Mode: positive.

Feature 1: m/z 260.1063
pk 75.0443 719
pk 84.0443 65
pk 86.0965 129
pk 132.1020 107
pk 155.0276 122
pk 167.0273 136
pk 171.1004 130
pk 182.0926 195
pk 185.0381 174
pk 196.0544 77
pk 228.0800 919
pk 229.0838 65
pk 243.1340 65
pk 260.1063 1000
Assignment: Losses from the precursor: CH4O to 228.0800. Formula candidates: C10H18N3O3S+ 0.85. Top candidate: [M+H]+ of C10H17N3O3S. If C10H18N3O3S+: fragment formulas: 228.0800 C9H14N3O2S+, 196.0544 C8H10N3OS+, 185.0381 C7H9N2O2S+, 182.0926 C8H12N3O2+, 167.0273 C7H7N2OS+, 155.0276 C6H7N2OS+, 132.1020 C6H14NO2+, 86.0965 C5H12N+, 84.0443 C4H6NO+, 75.0443 C3H7O2+. Retention 51 s.

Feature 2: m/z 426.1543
pk 70.0654 193 "C4H8N+"
pk 96.0444 467 "C5H6NO+"
pk 116.0706 171 "C5H10NO2+"
pk 126.0551 283 "C6H8NO2+"
pk 133.0321 118 "C5H9O2S+"
pk 137.0460 251
pk 144.0656 175 "C6H10NO3+"
pk 152.0568 276
pk 175.1191 1000
pk 213.1235 256 "C10H17N2O3+"
pk 247.0749 108 "C9H15N2O4S+"
pk 296.0988 736 "C10H18NO9+"
pk 342.1113 305 "C14H20N3O5S+ (CH8O4 lost)"
pk 372.1219 203 "C15H22N3O6S+ (3 H2O lost)"
Assignment: Likely formula C15H27N3O9S ([M+H]+, ion C15H28N3O9S+). A better scan would help confirm this. (p = 0.88). Retention 24 s.

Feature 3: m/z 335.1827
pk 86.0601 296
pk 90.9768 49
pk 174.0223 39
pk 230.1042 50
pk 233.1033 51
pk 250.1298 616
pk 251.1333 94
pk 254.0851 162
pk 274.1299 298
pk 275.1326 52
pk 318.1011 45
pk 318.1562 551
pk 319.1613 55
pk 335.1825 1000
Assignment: Losses from the precursor: NH3 to 318.1562. By mass alone: 86.0601 C4H8NO+. Formula candidates: C15H31N2O2S2+ 0.32. Retention 112 s.

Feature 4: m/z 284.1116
pk 70.0654 65 "C4H8N+"
pk 72.0810 95 "C4H10N+"
pk 73.0287 62 "C3H5O2+"
pk 86.0964 45 "C5H12N+"
pk 89.0597 109
pk 110.0713 234 "C5H8N3+"
pk 120.0805 51 "C8H10N+"
pk 133.0863 67
pk 166.0613 68 "C7H8N3O2+"
pk 183.0593 66
pk 212.1182 102
pk 239.1484 61
pk 255.2289 44
pk 284.1116 1000 "C12H15N5NaO2+ (precursor)"
Assignment: Best ion formula, uncertain: C12H15N5NaO2+. Another ion of the same compound would help confirm this. (p = 0.72). Retention 56 s.

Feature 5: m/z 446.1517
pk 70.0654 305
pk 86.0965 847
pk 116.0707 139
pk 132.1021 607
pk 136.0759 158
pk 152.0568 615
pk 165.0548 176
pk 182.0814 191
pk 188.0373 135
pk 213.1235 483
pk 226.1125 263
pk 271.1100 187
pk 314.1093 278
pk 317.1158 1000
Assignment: Losses from the precursor: C5H8O4 to 314.1093. By mass alone: 136.0759 C8H10NO+, 132.1021 C6H14NO2+, 116.0707 C5H10NO2+, 86.0965 C5H12N+, 70.0654 C4H8N+. Possible markers: 136.0759 (tyrosine immonium), 86.0965 (leucine or isoleucine immonium), 70.0654 (proline immonium). Retention 21 s.

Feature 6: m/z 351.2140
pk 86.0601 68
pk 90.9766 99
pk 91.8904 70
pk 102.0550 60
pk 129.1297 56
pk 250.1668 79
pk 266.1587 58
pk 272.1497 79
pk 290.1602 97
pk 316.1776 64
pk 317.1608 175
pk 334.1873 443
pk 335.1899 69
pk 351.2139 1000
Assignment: Losses from the precursor: NH3 to 334.1873, H2O + NH3 to 316.1776. By mass alone: 102.0550 C4H8NO2+, 86.0601 C4H8NO+. Retention 114 s.

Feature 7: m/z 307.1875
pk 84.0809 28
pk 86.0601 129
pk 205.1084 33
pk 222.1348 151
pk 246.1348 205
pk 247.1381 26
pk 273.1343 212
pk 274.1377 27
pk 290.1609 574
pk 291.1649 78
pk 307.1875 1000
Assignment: Losses from the precursor: NH3 to 290.1609. By mass alone: 86.0601 C4H8NO+. Retention 35 s.

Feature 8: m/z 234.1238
pk 60.0449 22 "C2H6NO+"
pk 84.9597 43
pk 86.0964 157 "C5H12N+"
pk 98.0213 23
pk 110.0714 38 "C5H8N3+"
pk 134.1028 21
pk 146.1181 38
pk 156.0768 65 "C6H10N3O2+ (C6H6 lost)"
pk 190.0977 398 "C10H12N3O+ (C2H4O lost)"
pk 193.8787 25
pk 210.9509 47
pk 234.1236 1000 "C12H16N3O2+ (precursor)"
Assignment: Best ion formula, uncertain: C12H16N3O2+. (p = 0.68). Retention 107 s.

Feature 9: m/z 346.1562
pk 86.0965 58 "C5H12N+"
pk 231.0560 46 "C12H8FN2O2+"
pk 301.0860 82
pk 314.1299 53 "C17H17FN3O2+ (CH4O lost)"
pk 319.0963 115
pk 332.1404 1000 "C17H19FN3O3+ (CH2 lost)"
pk 333.1439 155
pk 346.1560 647 "C18H21FN3O3+ (precursor)"
Assignment: Tentatively COC(=O)c1cn(C2CC2)c2cc(N3CCNCC3)c(F)cc2c1=O (C18H20FN3O3, [M+H]+). Class: Quinolines and derivatives. (p = 0.69). Retention 140 s.
Ranked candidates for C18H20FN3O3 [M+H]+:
  COC(=O)c1cn(C2CC2)c2cc(N3CCNCC3)c(F)cc2c1=O 69%
  CCn1cc(C(=O)OC)c(=O)c2cc(F)c(N3C=CNC(C)C3)cc21 4%
  none of these 27%

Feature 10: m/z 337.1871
pk 91.8905 55
pk 114.1027 147 "C5H12N3+"
pk 115.0866 65 "C5H11N2O+"
pk 131.1179 42 "C6H15N2O+"
pk 131.1295 54 "C5H15N4+"
pk 147.0443 510 "C9H7O2+"
pk 175.0391 244 "C10H7O3+"
pk 207.0654 1000 "C11H11O4+"
pk 208.0686 147
pk 320.1610 66 "C16H22N3O4+ (NH3 lost)"
pk 337.1870 711 "C16H25N4O4+ (precursor)"
Assignment: Tentatively Sinapoylagmatine, COc1cc(C=CC(=O)NCCCCN=C(N)N)cc(OC)c1O (C16H24N4O4, [M+H]+). Class: Cinnamic acids and derivatives. (p = 0.63). Retention 147 s.
Ranked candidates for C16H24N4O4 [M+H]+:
  Sinapoylagmatine, COc1cc(C=CC(=O)NCCCCN=C(N)N)cc(OC)c1O 63%
  none of these 37%

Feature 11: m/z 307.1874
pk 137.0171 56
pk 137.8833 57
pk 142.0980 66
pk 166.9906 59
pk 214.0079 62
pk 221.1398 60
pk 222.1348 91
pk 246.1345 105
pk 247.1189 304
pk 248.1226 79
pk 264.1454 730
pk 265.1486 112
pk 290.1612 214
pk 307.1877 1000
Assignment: Losses from the precursor: NH3 to 290.1612. Formula candidates: C14H23N6O2+ 0.70. Top candidate: [M+H]+ of C14H22N6O2. If C14H23N6O2+: assigned ions: 290.1612 C14H20N5O2+, 264.1454 C12H18N5O2+, 247.1189 C12H15N4O2+, 246.1345 C12H16N5O+, 222.1348 C10H16N5O+, 142.0980 C6H12N3O+. Retention 94 s.

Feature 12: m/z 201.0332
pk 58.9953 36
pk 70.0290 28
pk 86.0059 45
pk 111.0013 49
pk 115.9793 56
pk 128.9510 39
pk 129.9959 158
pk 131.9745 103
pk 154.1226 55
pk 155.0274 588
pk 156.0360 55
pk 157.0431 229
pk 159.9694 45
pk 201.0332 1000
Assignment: Reads as inorganic or metal-containing ion. A better scan would help confirm this. (p = 0.78). Retention 54 s.

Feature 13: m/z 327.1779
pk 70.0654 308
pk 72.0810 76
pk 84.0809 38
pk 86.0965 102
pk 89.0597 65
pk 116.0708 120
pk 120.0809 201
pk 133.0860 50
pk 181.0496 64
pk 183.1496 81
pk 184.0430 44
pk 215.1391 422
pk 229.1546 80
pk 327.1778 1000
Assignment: By mass alone: 133.0860 C6H13O3+, 120.0809 C8H10N+, 116.0708 C5H10NO2+, 89.0597 C4H9O2+, 86.0965 C5H12N+, 84.0809 C5H10N+, 72.0810 C4H10N+, 70.0654 C4H8N+. Possible markers: 120.0809 (phenylalanine immonium), 89.0597 (polyethylene glycol unit), 86.0965 (leucine or isoleucine immonium). Retention 131 s.

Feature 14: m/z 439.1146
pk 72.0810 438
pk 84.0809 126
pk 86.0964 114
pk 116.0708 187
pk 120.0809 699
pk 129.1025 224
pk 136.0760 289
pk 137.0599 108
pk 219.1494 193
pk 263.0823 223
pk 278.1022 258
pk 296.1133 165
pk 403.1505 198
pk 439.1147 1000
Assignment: Losses from the precursor: C6H8O6 to 263.0823. By mass alone: 137.0599 C8H9O2+, 136.0760 C8H10NO+, 129.1025 C6H13N2O+, 120.0809 C8H10N+, 116.0708 C5H10NO2+, 86.0964 C5H12N+, 84.0809 C5H10N+, 72.0810 C4H10N+. Possible markers: 136.0760 (tyrosine immonium), 120.0809 (phenylalanine immonium), 86.0964 (leucine or isoleucine immonium). Formula candidates: C17H24N2NaO8S+ 0.28. Retention 144 s.

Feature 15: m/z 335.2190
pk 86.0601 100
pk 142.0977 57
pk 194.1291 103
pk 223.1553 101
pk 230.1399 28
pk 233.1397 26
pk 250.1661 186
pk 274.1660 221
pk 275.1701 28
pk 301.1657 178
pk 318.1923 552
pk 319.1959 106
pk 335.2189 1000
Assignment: Losses from the precursor: NH3 to 318.1923. Formula candidates: C16H27N6O2+ 0.61. Top candidate: [M+H]+ of C16H26N6O2. If C16H27N6O2+: fragment formulas: 318.1923 C16H24N5O2+, 274.1660 C14H20N5O+, 250.1661 C12H20N5O+, 233.1397 C12H17N4O+, 230.1399 C12H16N5+, 223.1553 C11H19N4O+, 194.1291 C10H16N3O+, 142.0977 C6H12N3O+, 86.0601 C4H8NO+. Retention 88 s.

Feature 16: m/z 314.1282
pk 70.0654 90 "C4H8N+"
pk 84.0809 44 "C5H10N+"
pk 89.0597 89
pk 116.0707 78 "C5H10NO2+"
pk 142.0977 140 "C6H12N3O+"
pk 194.0932 43 "C9H12N3O2+"
pk 200.0854 94 "C8H14N3OS+"
pk 227.0847 70 "C10H15N2O2S+ (C2H5N3O lost)"
pk 253.1114 53 "C11H17N4OS+ (CH3NO2 lost)"
pk 255.0910 1000 "C10H15N4O2S+ (C2H5NO lost)"
pk 256.0949 82
pk 271.1224 129 "C11H19N4O2S+ (HNCO lost)"
pk 314.1276 121 "C12H20N5O3S+ (precursor)"
Assignment: Best ion formula, uncertain: C12H20N5O3S+. (p = 0.53). Retention 29 s.

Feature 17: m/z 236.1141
pk 120.0810 42 "C8H10N+"
pk 192.1019 52
pk 209.1034 1000 "C9H13N4O2+ (HCN lost)"
pk 210.1072 91
pk 236.1141 918 "C10H14N5O2+ (precursor)"
Assignment: Likely formula C10H13N5O2 ([M+H]+, ion C10H14N5O2+). A better scan would help confirm this. (p = 0.81). Retention 45 s.

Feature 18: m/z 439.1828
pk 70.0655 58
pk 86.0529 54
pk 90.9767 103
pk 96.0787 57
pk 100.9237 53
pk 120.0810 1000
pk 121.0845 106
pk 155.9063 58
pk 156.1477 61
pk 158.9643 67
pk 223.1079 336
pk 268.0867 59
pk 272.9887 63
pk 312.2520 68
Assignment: By mass alone: 120.0810 C8H10N+, 70.0655 C4H8N+. Possible markers: 120.0810 (phenylalanine immonium). Retention 82 s.

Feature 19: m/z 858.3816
pk 59.0496 55 "C3H7O+"
pk 85.0284 348 "C4H5O2+"
pk 97.0284 721 "C5H5O2+"
pk 98.0320 50
pk 113.0598 83 "C6H9O2+"
pk 127.0390 86 "C6H7O3+"
pk 127.0757 60 "C7H11O2+"
pk 143.0704 1000 "C7H11O3+"
pk 144.0738 58
pk 145.0496 61 "C6H9O4+"
pk 155.0704 48 "C8H11O3+"
pk 185.0811 137 "C9H13O4+"
pk 203.0917 259 "C9H15O5+"
pk 221.1018 79 "C9H17O6+"
Assignment: Best ion formula, uncertain: C33H64NO24+. (p = 0.58). Retention 45 s.

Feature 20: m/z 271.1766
pk 70.0654 365 "C4H8N+"
pk 84.9599 144
pk 85.0650 101 "C5H9O+"
pk 166.0975 1000 "C8H12N3O+"
pk 167.1012 88
pk 170.0925 180 "C7H12N3O2+"
pk 174.9007 145
pk 192.9114 123
pk 198.1241 551 "C9H16N3O2+ (C3H7NO lost)"
pk 207.1245 90 "C10H15N4O+ (C2H8O2 lost)"
pk 222.1241 133 "C11H16N3O2+ (CH7NO lost)"
pk 239.1503 224 "C11H19N4O2+ (CH4O lost)"
pk 248.9003 193
pk 271.1768 108 "C12H23N4O3+ (precursor)"
Assignment: Best ion formula, uncertain: C12H23N4O3+. Another ion of the same compound would help confirm this. (p = 0.65). Retention 54 s.

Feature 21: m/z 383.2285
pk 70.0654 732 "C4H8N+"
pk 84.0810 148 "C5H10N+"
pk 85.0285 168 "C4H5O2+"
pk 86.0965 1000 "C5H12N+"
pk 103.0392 180 "C4H7O3+"
pk 110.0716 287 "C5H8N3+"
pk 127.0395 270 "C6H7O3+"
pk 127.0870 191 "C6H11N2O+"
pk 145.0502 125
pk 155.0820 207 "C7H11N2O2+"
pk 163.0606 120
pk 173.1290 121 "C8H17N2O2+"
pk 229.1546 446 "C11H21N2O3+"
pk 383.2277 121 "C18H31N4O5+ (precursor)"
Assignment: Best ion formula, uncertain: C18H31N4O5+. Another ion of the same compound would help confirm this. (p = 0.59). Retention 128 s.

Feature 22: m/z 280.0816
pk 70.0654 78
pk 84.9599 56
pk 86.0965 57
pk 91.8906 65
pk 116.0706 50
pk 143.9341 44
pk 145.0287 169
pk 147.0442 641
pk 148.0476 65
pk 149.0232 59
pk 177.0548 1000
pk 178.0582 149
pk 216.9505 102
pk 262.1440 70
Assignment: Formula candidates: C13H14NO6+ 0.90. Top candidate: [M+H]+ of C13H13NO6. If C13H14NO6+: fragments: 177.0548 C10H9O3+, 149.0232 C8H5O3+, 147.0442 C9H7O2+, 145.0287 C9H5O2+, 116.0706 C5H10NO2+, 70.0654 C4H8N+. Retention 136 s.

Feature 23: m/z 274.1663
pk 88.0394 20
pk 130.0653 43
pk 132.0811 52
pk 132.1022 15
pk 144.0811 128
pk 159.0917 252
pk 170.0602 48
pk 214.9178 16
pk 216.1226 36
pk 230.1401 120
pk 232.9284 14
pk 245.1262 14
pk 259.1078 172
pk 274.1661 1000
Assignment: By mass alone: 159.0917 C10H11N2+, 132.1022 C6H14NO2+, 88.0394 C3H6NO2+. Possible markers: 159.0917 (tryptophan immonium). Retention 73 s.

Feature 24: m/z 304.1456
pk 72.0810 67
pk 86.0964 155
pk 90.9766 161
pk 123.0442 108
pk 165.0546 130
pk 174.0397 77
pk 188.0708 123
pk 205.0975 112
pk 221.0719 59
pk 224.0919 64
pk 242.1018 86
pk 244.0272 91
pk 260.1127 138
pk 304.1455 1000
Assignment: By mass alone: 86.0964 C5H12N+, 72.0810 C4H10N+. Possible markers: 86.0964 (leucine or isoleucine immonium). Retention 125 s.

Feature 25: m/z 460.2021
pk 70.0654 170 "C4H8N+"
pk 72.0810 617 "C4H10N+"
pk 84.0808 71 "C5H10N+"
pk 85.0285 80 "C4H5O2+"
pk 104.0529 67
pk 106.0500 85 "C3H8NO3+"
pk 116.0707 145 "C5H10NO2+"
pk 118.0863 1000 "C5H12NO2+"
pk 133.0321 70
pk 137.0461 385 "C5H5N4O+"
pk 145.0497 70 "C6H9O4+"
pk 150.0584 169
pk 213.1235 124 "C10H17N2O3+"
pk 227.1024 70 "C10H15N2O4+"
Assignment: Best ion formula, uncertain: C18H30N5O9+. A better scan would help confirm this. (p = 0.55). Retention 19 s.

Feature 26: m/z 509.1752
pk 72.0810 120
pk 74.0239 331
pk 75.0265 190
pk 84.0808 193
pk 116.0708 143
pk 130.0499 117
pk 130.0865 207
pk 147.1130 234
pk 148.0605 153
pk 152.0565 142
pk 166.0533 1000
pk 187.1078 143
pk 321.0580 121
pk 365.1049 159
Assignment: By mass alone: 148.0605 C5H10NO4+, 147.1130 C6H15N2O2+, 130.0865 C6H12NO2+, 130.0499 C5H8NO3+, 116.0708 C5H10NO2+, 84.0808 C5H10N+, 74.0239 C2H4NO2+, 72.0810 C4H10N+. Possible markers: 84.0808 (lysine or pipecolate immonium). Retention 15 s.

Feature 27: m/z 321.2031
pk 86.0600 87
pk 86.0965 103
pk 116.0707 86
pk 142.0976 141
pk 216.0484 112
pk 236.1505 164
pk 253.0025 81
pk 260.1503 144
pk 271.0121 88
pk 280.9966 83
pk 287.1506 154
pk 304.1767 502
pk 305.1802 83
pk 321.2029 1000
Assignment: Losses from the precursor: NH3 to 304.1767. By mass alone: 142.0976 C6H12N3O+, 116.0707 C5H10NO2+, 86.0965 C5H12N+, 86.0600 C4H8NO+. Possible markers: 86.0965 (leucine or isoleucine immonium). Formula candidates: C15H25N6O2+ 0.43; C15H33N2OS2+ 0.35. Retention 42 s.

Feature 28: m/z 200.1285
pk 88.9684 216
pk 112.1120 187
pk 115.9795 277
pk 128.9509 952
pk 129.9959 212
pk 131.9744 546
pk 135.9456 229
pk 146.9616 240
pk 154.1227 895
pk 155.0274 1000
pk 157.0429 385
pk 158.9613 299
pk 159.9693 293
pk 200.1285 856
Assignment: Ion formula C10H18NO3+; adduct and structure open. Much of the strong signal is not assigned to this ion. Retention 52 s.

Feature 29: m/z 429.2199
pk 70.0654 660 "C4H8N+"
pk 72.0810 70 "C4H10N+"
pk 86.0965 220 "C5H12N+"
pk 116.0706 64 "C5H10NO2+"
pk 187.1080 165 "C8H15N2O3+"
pk 215.1390 1000 "C10H19N2O3+"
pk 216.1429 89
pk 229.1543 88 "C11H21N2O3+"
pk 267.1676 70 "C12H24N2NaO3+"
pk 309.1779 77 "C14H26N2NaO4+"
pk 429.2208 261 "C18H34N2NaO8+ (precursor)"
Assignment: Likely formula C18H34N2O8 ([M+Na]+, ion C18H34N2NaO8+). A better scan would help confirm this. (p = 0.88). Retention 127 s.

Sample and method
Species: Homo sapiens
Instrument: Q Exactive
Preparation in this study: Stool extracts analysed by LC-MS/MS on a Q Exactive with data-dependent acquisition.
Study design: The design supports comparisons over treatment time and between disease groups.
Sample: material: feces; time: week 2; clinical group: Crohn's disease
Dataset: Untargeted Metabolomics Samples UCSD
Tags: untargeted metabolomics, LCMS
